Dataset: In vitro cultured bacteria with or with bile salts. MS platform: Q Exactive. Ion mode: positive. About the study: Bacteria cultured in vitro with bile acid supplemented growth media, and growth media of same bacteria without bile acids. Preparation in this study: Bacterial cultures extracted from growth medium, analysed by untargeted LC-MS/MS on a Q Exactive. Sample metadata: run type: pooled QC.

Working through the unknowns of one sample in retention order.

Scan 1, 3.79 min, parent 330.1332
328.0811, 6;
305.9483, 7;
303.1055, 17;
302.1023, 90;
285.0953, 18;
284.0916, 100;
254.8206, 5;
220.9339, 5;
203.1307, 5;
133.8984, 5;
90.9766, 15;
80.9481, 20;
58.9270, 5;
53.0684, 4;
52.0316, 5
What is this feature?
Precursor loses C2H4 to 302.1023, C2H6O to 284.0916. Formula candidates: C18H20NO5+, score 0.49. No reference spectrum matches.

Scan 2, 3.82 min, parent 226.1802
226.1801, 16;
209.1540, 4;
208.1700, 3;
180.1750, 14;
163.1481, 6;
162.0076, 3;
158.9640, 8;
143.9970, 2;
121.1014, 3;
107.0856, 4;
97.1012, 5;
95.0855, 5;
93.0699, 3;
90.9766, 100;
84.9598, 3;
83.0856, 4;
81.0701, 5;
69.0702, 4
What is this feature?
Ion formula probably C13H24NO2+. Much of the strong signal is not assigned to this ion.

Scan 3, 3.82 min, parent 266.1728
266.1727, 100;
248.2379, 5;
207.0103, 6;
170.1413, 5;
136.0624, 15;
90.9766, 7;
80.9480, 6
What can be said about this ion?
The ion is C13H25NNaO3+. Another ion of the same compound would help confirm this.

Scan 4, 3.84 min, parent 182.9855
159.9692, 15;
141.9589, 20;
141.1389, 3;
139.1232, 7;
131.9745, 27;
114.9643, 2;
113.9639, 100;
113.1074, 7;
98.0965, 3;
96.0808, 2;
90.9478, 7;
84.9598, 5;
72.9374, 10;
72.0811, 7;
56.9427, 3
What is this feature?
Reads as inorganic or metal-containing ion.

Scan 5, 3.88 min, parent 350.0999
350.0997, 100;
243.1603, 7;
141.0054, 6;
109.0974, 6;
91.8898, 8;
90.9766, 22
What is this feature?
The ion is C18H17NNaO5+. Another ion of the same compound would help confirm this.

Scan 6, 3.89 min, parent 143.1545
143.1545, 15 "C8H19N2+ precursor";
122.0195, 4;
121.9663, 18;
120.0238, 16;
115.1186, 5;
114.1153, 100;
103.9556, 4;
102.9703, 8;
101.1156, 4;
101.0711, 4;
100.1121, 87 "C6H14N+";
98.0965, 7 "C6H12N+";
97.0077, 4;
88.0232, 6;
85.0761, 8 "C4H9N2+";
84.9598, 44;
79.0181, 13;
72.0811, 25 "C4H10N+"
What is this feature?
C8H19N2+; most likely C8H18N2 as [M+H]+. No structure assigned.

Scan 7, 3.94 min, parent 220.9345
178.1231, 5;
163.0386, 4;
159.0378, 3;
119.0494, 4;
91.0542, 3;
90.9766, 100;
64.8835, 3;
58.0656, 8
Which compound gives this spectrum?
Reads as inorganic or metal-containing ion. This scan alone may not settle the call.

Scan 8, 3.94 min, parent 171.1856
171.1856, 9 "C10H23N2+ precursor";
148.9770, 3;
143.1500, 3;
142.1467, 43;
130.9667, 2;
128.1436, 4 "C8H18N+";
113.1074, 13 "C6H13N2+";
101.1155, 6;
100.1121, 100 "C6H14N+";
89.0710, 5;
88.9526, 5;
86.0965, 5 "C5H12N+";
72.0811, 9 "C4H10N+";
72.0446, 4
Annotation?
C10H23N2+; most likely C10H22N2 as [M+H]+. No structure assigned.
Ranked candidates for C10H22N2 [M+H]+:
- N,N,N',N'-tetraethylethene-1,2-diamine, CCN(C=CN(CC)CC)CC (0.17)
- not listed (0.83)

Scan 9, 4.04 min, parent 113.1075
113.1074, 62 "C6H13N2+ precursor";
100.0244, 6;
97.0843, 6;
96.0808, 98 "C6H10N+";
90.9478, 7;
86.0601, 6;
85.0761, 14 "C4H9N2+";
80.0346, 24;
79.0544, 9;
72.9373, 12;
72.0810, 35 "C4H10N+";
71.0688, 5;
71.0294, 100;
70.0654, 96 "C4H8N+";
62.0242, 5;
58.0656, 19 "C3H8N+";
56.0500, 5 "C3H6N+";
55.0547, 7 "C4H7+"
Annotation?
The ion is C6H13N2+.

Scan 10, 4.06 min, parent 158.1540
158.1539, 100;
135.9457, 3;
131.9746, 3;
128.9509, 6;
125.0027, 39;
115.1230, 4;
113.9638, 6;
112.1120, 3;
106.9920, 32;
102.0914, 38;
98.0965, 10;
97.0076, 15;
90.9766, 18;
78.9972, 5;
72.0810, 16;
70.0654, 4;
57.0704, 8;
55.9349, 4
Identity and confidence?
The ion is C9H20NO+.

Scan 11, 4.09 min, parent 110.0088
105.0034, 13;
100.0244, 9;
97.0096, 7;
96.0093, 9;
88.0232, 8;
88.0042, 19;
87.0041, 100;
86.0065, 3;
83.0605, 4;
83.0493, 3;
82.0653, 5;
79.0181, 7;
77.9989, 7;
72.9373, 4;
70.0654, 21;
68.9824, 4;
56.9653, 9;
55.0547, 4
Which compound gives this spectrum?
Reads as magnesium adduct ion (MgC3H4NO2+).

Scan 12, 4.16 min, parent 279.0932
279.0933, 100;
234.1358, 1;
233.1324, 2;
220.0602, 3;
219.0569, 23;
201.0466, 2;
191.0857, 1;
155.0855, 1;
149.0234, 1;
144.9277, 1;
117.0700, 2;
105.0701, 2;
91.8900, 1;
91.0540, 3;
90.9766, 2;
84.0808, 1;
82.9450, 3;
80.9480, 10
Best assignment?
Ion formula probably C18H16OP+.

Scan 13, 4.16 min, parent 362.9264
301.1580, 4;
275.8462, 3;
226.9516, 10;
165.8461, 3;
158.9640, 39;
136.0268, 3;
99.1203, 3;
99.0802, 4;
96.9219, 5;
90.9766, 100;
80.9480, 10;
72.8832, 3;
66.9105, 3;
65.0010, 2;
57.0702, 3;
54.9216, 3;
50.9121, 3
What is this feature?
Reads as salt cluster ion (C5H5O10Na6+).

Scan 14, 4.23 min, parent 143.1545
143.1546, 18 "C8H19N2+ precursor";
121.9663, 29;
120.0237, 13;
115.1187, 7;
114.1153, 99;
113.1075, 5 "C6H13N2+";
103.9556, 7;
102.9703, 8;
101.1156, 5;
101.0711, 4;
100.1121, 100 "C6H14N+";
98.0965, 9 "C6H12N+";
88.0232, 9;
85.0761, 8 "C4H9N2+";
84.9598, 42;
79.0181, 18;
72.0811, 39 "C4H10N+";
70.0129, 4
Identity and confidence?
C8H19N2+; most likely C8H18N2 as [M+H]+. No structure assigned.

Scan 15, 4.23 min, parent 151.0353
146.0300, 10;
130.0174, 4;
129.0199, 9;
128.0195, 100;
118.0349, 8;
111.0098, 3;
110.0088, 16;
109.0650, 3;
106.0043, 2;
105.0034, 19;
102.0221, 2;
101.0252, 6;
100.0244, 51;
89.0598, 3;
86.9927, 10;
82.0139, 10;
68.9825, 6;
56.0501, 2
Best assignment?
Reads as magnesium adduct ion (MgC5H7N2O2+).
